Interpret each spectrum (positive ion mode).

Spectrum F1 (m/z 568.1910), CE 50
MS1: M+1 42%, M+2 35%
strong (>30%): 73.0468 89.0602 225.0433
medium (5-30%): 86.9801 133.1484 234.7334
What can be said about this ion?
Reads as siloxane background ion. A better scan would help confirm this. Eluted at 0.7 min.

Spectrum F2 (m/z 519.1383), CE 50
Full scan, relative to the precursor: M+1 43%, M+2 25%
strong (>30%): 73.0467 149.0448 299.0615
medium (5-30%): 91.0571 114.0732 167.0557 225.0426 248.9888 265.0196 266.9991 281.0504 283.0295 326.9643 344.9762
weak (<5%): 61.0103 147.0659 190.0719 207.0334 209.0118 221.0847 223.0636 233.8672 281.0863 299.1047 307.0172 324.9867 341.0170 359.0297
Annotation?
Fragments with one fitting formula: 167.0557 C6H7N4O2+, 149.0448 C5H9O5+. Eluted at 0.7 min.

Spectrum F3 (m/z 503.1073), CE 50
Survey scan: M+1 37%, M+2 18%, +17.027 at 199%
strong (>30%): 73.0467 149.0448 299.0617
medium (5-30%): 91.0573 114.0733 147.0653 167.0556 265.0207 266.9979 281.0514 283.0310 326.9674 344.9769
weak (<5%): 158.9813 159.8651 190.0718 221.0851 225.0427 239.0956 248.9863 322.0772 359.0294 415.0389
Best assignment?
Fragments with one fitting formula: 149.0448 C5H9O5+, 147.0653 C6H11O4+. Eluted at 0.7 min.

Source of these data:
Mass spectrometer: Thermo Orbitrap Exploris 240
Sample: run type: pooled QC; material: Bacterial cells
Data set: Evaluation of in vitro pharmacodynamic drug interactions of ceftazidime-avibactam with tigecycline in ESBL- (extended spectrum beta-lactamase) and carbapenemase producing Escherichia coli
